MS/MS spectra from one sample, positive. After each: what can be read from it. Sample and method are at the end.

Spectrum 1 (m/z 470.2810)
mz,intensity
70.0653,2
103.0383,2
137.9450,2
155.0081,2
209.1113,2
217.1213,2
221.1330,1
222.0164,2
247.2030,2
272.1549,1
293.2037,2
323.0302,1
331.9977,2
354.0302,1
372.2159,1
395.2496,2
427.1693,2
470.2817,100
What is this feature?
Ion C26H41NNaO5+, likely [M+Na]+ of C26H41NO5; structure open. Class: Steroids and steroid derivatives. This ion alone may not settle the call. Observed at 687 s. Collision energy 20.
Annotated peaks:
  470.2817 = precursor
  395.2496 = C24H36NaO3+ loss of C2H5NO2
  293.2037 = C16H30NaO3+ loss of C10H11NO2
  221.1330 = C17H17+
  209.1113 = C10H18NaO3+
  103.0383 = C4H7O3+
  70.0653 = C4H8N+

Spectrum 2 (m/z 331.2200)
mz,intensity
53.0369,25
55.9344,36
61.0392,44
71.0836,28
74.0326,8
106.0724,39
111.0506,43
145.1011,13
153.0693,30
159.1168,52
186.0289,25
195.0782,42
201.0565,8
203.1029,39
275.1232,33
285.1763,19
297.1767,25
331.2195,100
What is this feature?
Best ion formula, uncertain: C16H31N2O5+. The call may need more than this one scan. Observed at 687 s. Collision energy 20.
Annotated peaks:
  331.2195 = precursor
  297.1767 = C15H25N2O4+ loss of CH6O
  285.1763 = C14H25N2O4+ loss of C2H6O
  203.1029 = C8H15N2O4+ loss of C8H16O
  159.1168 = C12H15+ loss of C4H16N2O5
  153.0693 = C12H9+ loss of C4H22N2O5
  145.1011 = C11H13+ loss of C5H18N2O5
  71.0836 = C5H11+
  53.0369 = C4H5+

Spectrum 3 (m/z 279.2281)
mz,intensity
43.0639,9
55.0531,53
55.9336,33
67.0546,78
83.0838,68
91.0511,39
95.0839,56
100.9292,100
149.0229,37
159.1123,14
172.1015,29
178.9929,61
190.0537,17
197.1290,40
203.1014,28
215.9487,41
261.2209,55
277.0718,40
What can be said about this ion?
Ion formula C18H31O2+; adduct and structure open. A better scan would help confirm this. Much of the strong signal is not assigned to this ion. Observed at 687 s. Collision energy 20.

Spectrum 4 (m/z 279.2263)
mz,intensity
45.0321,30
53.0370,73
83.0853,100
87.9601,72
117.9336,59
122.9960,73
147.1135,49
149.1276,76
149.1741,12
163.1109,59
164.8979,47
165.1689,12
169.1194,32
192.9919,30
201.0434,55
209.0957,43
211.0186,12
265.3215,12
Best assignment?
Best ion formula, uncertain: C16H32NaO2+. May be an in-source fragment. Observed at 687 s. Collision energy 20.

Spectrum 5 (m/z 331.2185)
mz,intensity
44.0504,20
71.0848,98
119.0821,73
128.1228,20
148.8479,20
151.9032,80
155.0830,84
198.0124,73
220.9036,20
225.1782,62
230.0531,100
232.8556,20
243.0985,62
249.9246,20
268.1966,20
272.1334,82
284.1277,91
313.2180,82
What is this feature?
Low-mass fragments fit 71.0848 C5H11+, 44.0504 C2H6N+. No formula scored well. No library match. Observed at 687 s. Collision energy 20.

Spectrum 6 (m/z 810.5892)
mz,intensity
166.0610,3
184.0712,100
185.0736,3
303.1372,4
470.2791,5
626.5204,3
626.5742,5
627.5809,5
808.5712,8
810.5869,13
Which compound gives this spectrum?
Ion C46H85NO8P+, likely [M+H]+ of C46H84NO8P; structure open. Observed at 687 s. Collision energy 20.
Annotated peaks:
  810.5869 = precursor
  627.5809 = C39H80O3P+ loss of C7H5NO5
  184.0712 = C5H15NO4P+

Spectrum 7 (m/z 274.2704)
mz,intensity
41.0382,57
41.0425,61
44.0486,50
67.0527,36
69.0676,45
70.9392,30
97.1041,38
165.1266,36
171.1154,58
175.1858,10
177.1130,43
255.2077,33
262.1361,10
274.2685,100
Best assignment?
Low-mass fragments fit 69.0676 C5H9+, 44.0486 C2H6N+, 41.0382 C3H5+. No formula scored well. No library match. Observed at 688 s. Collision energy 20.

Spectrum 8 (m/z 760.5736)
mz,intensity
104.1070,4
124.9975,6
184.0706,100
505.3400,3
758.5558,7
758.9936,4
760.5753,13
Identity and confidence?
Ion C42H83NO8P+, likely [M+H]+ of C42H82NO8P; structure open. Observed at 688 s. Collision energy 20.
Annotated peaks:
  760.5753 = precursor
  184.0706 = C5H15NO4P+
  124.9975 = C2H6O4P+
  104.1070 = C5H14NO+

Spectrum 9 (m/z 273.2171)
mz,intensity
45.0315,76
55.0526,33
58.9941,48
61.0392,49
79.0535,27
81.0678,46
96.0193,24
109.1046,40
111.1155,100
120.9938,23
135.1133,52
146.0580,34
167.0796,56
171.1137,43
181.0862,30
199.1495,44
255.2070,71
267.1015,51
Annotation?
Best ion formula, uncertain: C19H29O+. A better scan would help confirm this. Much of the strong signal is not assigned to this ion. Observed at 688 s. Collision energy 20.

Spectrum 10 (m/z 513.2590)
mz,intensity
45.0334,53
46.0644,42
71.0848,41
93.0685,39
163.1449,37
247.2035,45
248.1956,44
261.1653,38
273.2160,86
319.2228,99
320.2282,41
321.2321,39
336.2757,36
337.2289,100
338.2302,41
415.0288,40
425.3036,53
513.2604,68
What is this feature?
Neutral losses: C6H8O6 to 337.2289. Low-mass fragments fit 71.0848 C5H11+, 46.0644 C2H8N+, 45.0334 C2H5O+. No formula scored well. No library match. Observed at 688 s. Collision energy 20.

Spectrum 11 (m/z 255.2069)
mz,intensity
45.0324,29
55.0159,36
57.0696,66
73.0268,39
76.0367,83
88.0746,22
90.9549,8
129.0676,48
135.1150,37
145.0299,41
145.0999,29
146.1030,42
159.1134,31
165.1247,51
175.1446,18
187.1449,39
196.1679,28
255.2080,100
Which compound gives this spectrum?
Neutral losses: C5H8 to 187.1449. Low-mass fragments fit 88.0746 C4H10NO+, 73.0268 C3H5O2+, 57.0696 C4H9+, 55.0159 C3H3O+, 45.0324 C2H5O+. No formula scored well. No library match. Observed at 688 s. Collision energy 20.

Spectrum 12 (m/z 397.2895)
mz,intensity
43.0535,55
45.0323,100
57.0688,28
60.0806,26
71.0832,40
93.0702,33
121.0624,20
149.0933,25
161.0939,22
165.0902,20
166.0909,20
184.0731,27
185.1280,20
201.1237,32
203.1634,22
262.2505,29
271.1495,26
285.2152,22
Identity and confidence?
Low-mass fragments fit 93.0702 C7H9+, 60.0806 C3H10N+, 57.0688 C4H9+, 45.0323 C2H5O+, 43.0535 C3H7+. No formula scored well. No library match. Observed at 688 s. Collision energy 20.

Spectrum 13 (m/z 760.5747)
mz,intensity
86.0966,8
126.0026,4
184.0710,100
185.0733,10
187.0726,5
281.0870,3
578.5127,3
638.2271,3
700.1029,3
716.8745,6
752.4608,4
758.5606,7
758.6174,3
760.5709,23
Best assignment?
Probably PC 34:1, C42H82NO8P, as [M+H]+. Observed at 688 s. Collision energy 20.
Annotated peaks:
  184.0710 = C5H15NO4P+
  86.0966 = C5H12N+

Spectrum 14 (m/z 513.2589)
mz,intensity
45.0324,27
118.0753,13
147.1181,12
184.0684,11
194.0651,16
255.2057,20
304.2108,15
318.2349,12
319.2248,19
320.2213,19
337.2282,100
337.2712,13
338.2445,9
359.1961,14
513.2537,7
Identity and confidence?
Neutral losses: C6H8O6 to 337.2282. Low-mass fragments fit 45.0324 C2H5O+. No formula scored well. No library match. Observed at 689 s. Collision energy 20.

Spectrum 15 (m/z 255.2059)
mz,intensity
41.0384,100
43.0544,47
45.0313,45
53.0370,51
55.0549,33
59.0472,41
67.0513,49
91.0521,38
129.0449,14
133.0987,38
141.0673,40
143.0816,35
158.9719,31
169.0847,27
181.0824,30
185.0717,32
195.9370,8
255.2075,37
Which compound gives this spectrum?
Low-mass fragments fit 59.0472 C3H7O+, 55.0549 C4H7+, 43.0544 C3H7+, 41.0384 C3H5+. No formula scored well. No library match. Observed at 689 s. Collision energy 20.

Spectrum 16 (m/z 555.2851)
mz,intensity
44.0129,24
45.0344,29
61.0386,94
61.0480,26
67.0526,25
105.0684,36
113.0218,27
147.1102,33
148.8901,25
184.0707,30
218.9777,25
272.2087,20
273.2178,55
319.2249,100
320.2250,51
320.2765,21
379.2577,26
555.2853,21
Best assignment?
Neutral losses: C6H8O6 to 379.2577. Low-mass fragments fit 147.1102 C6H15N2O2+, 45.0344 C2H5O+. No formula scored well. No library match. Observed at 689 s. Collision energy 20.

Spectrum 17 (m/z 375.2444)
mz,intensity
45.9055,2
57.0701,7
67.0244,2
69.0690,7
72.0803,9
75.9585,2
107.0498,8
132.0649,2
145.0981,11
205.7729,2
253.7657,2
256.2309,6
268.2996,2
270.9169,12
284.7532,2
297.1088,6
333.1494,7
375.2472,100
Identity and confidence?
Low-mass fragments fit 72.0803 C4H10N+, 69.0690 C5H9+, 57.0701 C4H9+. No formula scored well. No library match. Observed at 690 s. Collision energy 20.

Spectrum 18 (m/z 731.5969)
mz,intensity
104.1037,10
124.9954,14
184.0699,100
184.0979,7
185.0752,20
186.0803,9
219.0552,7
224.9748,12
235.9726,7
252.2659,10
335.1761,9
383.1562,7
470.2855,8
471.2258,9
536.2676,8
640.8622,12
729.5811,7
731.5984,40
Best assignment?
Best ion formula, uncertain: C41H84N2O6P+. Observed at 690 s. Collision energy 20.

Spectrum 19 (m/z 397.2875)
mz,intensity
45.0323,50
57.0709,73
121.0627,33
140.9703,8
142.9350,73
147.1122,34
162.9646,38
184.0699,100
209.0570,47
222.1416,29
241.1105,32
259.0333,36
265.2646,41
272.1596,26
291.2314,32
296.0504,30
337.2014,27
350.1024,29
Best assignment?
Low-mass fragments fit 57.0709 C4H9+, 45.0323 C2H5O+. No formula scored well. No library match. The spectrum may be mixed. Observed at 690 s. Collision energy 20.

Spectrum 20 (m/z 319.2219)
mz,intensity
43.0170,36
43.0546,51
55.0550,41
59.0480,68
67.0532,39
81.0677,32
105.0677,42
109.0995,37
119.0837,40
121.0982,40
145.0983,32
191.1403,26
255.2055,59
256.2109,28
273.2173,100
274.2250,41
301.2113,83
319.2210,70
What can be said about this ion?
Ion formula C20H31O3+; adduct and structure open. A better scan would help confirm this. Observed at 690 s. Collision energy 20.
Annotated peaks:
  301.2113 = C20H29O2+ loss of H2O
  273.2173 = C19H29O+ loss of CH2O2
  191.1403 = C13H19O+ loss of C7H12O2
  119.0837 = C9H11+
  109.0995 = C8H13+
  105.0677 = C8H9+
  81.0677 = C6H9+
  67.0532 = C5H7+
  59.0480 = C3H7O+
  55.0550 = C4H7+
  43.0546 = C3H7+
  43.0170 = C2H3O+
Chance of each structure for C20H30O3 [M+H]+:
  Steviol, C=C1CC23CCC4C(C)(C(=O)O)CCCC4(C)C2CCC1(O)C3, p=0.21
  Isosteviol, CC12CCC3C(CCC4C(C)(C(=O)O)CCCC34C)(CC1=O)C2, p=0.12
  none of these, p=0.67

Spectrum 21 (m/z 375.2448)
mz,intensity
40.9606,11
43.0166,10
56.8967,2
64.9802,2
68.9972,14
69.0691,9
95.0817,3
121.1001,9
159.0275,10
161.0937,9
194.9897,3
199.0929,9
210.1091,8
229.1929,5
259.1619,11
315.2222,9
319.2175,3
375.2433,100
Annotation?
Neutral losses: C2H4O2 to 315.2222. Low-mass fragments fit 69.0691 C5H9+, 43.0166 C2H3O+. No formula scored well. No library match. Observed at 690 s. Collision energy 20.

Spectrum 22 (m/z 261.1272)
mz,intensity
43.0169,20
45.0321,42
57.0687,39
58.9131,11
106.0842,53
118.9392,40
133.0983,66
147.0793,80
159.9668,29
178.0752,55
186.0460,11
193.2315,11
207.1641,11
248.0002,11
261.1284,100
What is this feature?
Low-mass fragments fit 106.0842 C4H12NO2+, 57.0687 C4H9+, 45.0321 C2H5O+, 43.0169 C2H3O+. No formula scored well. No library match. Observed at 690 s. Collision energy 20.

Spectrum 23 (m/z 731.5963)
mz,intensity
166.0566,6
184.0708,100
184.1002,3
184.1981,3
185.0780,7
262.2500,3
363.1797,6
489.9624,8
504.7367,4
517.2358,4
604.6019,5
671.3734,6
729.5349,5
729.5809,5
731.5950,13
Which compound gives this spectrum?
Best ion formula, uncertain: C41H84N2O6P+. Class: Sphingolipids. Observed at 690 s. Collision energy 20.
Annotated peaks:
  731.5950 = precursor
  604.6019 = C40H78NO2+ loss of CH6NO4P
  184.0708 = C5H15NO4P+

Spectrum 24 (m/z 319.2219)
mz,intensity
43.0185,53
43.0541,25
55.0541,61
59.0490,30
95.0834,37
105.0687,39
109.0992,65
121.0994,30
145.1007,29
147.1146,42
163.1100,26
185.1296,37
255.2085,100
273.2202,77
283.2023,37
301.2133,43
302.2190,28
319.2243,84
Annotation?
Best ion formula, uncertain: C20H31O3+. Observed at 691 s. Collision energy 20.
Annotated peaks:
  319.2243 = precursor
  301.2133 = C20H29O2+ loss of H2O
  283.2023 = C20H27O+ loss of 2 H2O
  273.2202 = C19H29O+ loss of CH2O2
  255.2085 = C19H27+ loss of CH2O2 + H2O
  185.1296 = C14H17+ loss of C6H14O3
  163.1100 = C11H15O+ loss of C9H16O2
  147.1146 = C11H15+ loss of C9H16O3
  145.1007 = C11H13+ loss of C9H18O3
  121.0994 = C9H13+ loss of C11H18O3
  109.0992 = C8H13+
  105.0687 = C8H9+
  95.0834 = C7H11+
  59.0490 = C3H7O+
  55.0541 = C4H7+
  43.0541 = C3H7+
  43.0185 = C2H3O+
Chance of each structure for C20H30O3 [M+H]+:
  Isosteviol, CC12CCC3C(CCC4C(C)(C(=O)O)CCCC34C)(CC1=O)C2, p=0.10
  none of these, p=0.90

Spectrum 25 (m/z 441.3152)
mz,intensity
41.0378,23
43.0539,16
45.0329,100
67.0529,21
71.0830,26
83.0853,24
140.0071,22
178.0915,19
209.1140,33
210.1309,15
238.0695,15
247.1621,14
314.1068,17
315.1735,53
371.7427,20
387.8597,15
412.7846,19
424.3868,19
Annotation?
Low-mass fragments fit 83.0853 C6H11+, 45.0329 C2H5O+, 43.0539 C3H7+, 41.0378 C3H5+. No formula scored well. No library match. Observed at 691 s. Collision energy 20.

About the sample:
Organism: Homo sapiens
Mass spectrometer: Bruker TIMS tof MS
Preparation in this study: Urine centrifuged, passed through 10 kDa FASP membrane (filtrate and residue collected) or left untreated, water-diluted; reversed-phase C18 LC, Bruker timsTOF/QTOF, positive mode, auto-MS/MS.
Extract: untreated raw urine
Material: urine
This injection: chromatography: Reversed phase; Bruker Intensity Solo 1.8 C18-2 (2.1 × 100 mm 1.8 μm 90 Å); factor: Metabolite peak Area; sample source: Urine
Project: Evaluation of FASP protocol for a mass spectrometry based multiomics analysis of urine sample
